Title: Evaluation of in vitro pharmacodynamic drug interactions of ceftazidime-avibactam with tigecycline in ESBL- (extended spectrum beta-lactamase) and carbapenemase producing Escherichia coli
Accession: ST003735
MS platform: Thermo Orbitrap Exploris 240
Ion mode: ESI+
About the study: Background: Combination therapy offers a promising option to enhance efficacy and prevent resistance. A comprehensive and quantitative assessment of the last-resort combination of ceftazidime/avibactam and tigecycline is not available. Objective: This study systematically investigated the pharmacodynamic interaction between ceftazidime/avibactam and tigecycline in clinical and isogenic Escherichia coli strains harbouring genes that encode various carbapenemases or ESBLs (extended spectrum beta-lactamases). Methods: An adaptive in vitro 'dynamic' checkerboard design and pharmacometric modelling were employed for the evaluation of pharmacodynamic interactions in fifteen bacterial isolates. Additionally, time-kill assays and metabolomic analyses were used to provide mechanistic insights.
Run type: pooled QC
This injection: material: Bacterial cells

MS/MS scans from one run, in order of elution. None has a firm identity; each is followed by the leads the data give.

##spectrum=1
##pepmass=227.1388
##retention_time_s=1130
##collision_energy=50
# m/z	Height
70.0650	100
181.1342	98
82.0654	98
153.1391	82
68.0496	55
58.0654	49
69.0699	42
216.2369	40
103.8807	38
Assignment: Ion C11H19N2O3+, likely [M+H]+ of C11H18N2O3; structure open. (p = 0.89).
Peak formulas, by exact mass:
  m/z 58.0654 C3H8N+
  m/z 68.0496 C4H6N+
  m/z 69.0699 C5H9+
  m/z 70.0650 C4H8N+
  m/z 82.0654 C5H8N+
  m/z 153.1391 C9H17N2+ loss of C2H2O3
  m/z 181.1342 C10H17N2O+ loss of CH2O2

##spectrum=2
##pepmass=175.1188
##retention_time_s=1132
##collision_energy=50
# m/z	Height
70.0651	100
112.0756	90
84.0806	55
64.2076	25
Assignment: Ion C6H15N4O2+, likely [M+H]+ of C6H14N4O2; structure open. (p = 0.83) The spectrum may be mixed.
Peak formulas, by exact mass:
  m/z 70.0651 C4H8N+
  m/z 84.0806 C5H10N+ loss of CH5N3O2
Structure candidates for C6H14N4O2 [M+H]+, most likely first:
  0.37 Arginine, NC(N)=NCCCC(N)C(=O)O
  0.63 not listed

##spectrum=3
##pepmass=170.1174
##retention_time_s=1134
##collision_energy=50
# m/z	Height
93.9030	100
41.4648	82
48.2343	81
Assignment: Ion formula C9H16NO2+; adduct and structure open. This scan alone may not settle the call. Some main peaks are unassigned, so the spectrum may be mixed.

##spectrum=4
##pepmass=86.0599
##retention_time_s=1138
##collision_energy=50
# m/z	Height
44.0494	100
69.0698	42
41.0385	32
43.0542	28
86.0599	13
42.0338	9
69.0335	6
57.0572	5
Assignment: Ion C4H8NO+, likely [M+H]+ of C4H7NO; structure open. (p = 0.89) The spectrum may be mixed.
Peak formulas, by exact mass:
  m/z 41.0385 C3H5+ loss of CH3NO
  m/z 42.0338 C2H4N+ loss of C2H4O
  m/z 43.0542 C3H7+ loss of HNCO
  m/z 44.0494 C2H6N+ loss of C2H2O
  m/z 69.0335 C4H5O+ loss of NH3
  m/z 86.0599 C4H8NO+ precursor
Structure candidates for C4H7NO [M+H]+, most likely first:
  0.10 pyrrolidin-3-one, O=C1CCNC1
  0.03 2-methylazetidin-3-one, CC1NCC1=O
  0.87 not listed

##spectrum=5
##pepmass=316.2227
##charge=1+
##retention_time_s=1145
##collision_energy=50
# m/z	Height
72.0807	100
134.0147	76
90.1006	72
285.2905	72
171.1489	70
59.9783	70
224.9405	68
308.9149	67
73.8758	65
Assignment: [M+H]+ of C15H29N3O4; probably CC(C)C(N)C(=O)NC(C(=O)NC(C(=O)O)C(C)C)C(C)C or a near isomer. Some main peaks are unassigned, so the spectrum may be mixed.

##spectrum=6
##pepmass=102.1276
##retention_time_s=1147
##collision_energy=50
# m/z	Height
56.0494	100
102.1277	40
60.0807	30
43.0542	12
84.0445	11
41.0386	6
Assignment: Ion C6H16N+, likely [M+H]+ of C6H15N; structure open. The spectrum may be mixed.

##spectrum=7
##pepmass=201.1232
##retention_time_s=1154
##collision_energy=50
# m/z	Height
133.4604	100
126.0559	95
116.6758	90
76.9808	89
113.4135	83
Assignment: Best ion formula, uncertain: C9H17N2O3+. This scan alone may not settle the call. Some main peaks are unassigned, so the spectrum may be mixed.

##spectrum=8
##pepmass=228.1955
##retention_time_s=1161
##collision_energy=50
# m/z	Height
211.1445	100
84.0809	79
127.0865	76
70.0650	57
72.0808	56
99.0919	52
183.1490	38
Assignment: Ion C13H26NO2+, likely [M+H]+ of C13H25NO2; structure open. Some main peaks are unassigned, so the spectrum may be mixed. The spectrum may be mixed.

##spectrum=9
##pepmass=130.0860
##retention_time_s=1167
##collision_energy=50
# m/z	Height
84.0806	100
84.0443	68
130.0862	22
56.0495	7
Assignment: Tentatively Pipecolic acid, O=C(O)C1CCCCN1 (C6H11NO2, [M+H]+). Class: Carboxylic acids and derivatives. (p = 0.70) The spectrum may be mixed.
Peak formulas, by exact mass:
  m/z 56.0495 C3H6N+ loss of C3H6O2
  m/z 84.0443 C4H6NO+ loss of C2H6O
  m/z 84.0806 C5H10N+ loss of CH2O2
  m/z 130.0862 C6H12NO2+ precursor
Structure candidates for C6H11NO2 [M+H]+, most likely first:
  0.70 Pipecolic acid, O=C(O)C1CCCCN1
  0.30 not listed

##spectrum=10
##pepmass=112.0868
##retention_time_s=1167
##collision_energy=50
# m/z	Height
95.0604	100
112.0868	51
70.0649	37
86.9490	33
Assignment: Ion C5H10N3+, likely [M+H]+ of C5H9N3; structure open. (p = 0.83).
Peak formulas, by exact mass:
  m/z 70.0649 C4H8N+ loss of CH2N2
  m/z 95.0604 C5H7N2+ loss of NH3
  m/z 112.0868 C5H10N3+ precursor
Structure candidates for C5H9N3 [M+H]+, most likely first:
  0.34 Betazole, NCCc1ccn[nH]1
  0.66 not listed

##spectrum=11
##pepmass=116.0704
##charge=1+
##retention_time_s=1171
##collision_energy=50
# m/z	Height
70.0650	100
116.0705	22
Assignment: [M+H]+ of C5H9NO2, probably Proline, O=C(O)C1CCCN1. Class: Carboxylic acids and derivatives. This scan alone may not settle the call. (p = 0.84).
Peak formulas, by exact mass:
  m/z 70.0650 C4H8N+ pyrrolinium (proline/pyrrolidine immonium)
  m/z 116.0705 C5H10NO2+ precursor
Structure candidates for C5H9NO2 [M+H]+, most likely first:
  0.84 Proline, O=C(O)C1CCCN1
  0.16 not listed

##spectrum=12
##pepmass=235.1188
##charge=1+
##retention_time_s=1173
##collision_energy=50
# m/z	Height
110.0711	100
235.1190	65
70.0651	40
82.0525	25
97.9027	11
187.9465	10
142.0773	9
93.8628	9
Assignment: [M+H]+ of C11H14N4O2, probably Cyclo(his-pro), O=C1C(Cc2cnc[nH]2)N=C(O)C2CCCN12. Class: Carboxylic acids and derivatives. (p = 0.83).
Peak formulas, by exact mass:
  m/z 70.0651 C4H8N+ pyrrolinium (proline/pyrrolidine immonium)
  m/z 110.0711 C5H8N3+ histidine immonium
  m/z 235.1190 C11H15N4O2+ precursor
Structure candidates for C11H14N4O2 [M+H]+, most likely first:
  0.83 Cyclo(his-pro), O=C1C(Cc2cnc[nH]2)N=C(O)C2CCCN12
  0.17 not listed

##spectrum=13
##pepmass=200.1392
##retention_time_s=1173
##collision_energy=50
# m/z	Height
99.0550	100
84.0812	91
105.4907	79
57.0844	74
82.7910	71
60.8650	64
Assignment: Ion C9H18N3O2+, likely [M+H]+ of C9H17N3O2; structure open. Some main peaks are unassigned, so the spectrum may be mixed.

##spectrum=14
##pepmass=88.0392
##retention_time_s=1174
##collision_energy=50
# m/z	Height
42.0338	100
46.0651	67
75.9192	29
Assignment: Ion C3H6NO2+, likely [M+H]+ of C3H5NO2; structure open. (p = 0.76) The spectrum may be mixed.
Peak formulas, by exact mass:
  m/z 42.0338 C2H4N+ loss of CH2O2
Structure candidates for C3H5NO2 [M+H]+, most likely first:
  0.32 Dehydroalanine, C=C(N)C(=O)O
  0.05 2-Oxazolidinone, O=C1NCCO1
  0.63 not listed

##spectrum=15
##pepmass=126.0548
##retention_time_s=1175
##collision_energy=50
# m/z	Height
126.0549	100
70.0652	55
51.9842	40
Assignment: Ion formula C6H8NO2+; adduct and structure open. This scan alone may not settle the call. (p = 0.96).
Peak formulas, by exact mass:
  m/z 70.0652 C4H8N+ loss of C2O2
  m/z 126.0549 C6H8NO2+ precursor
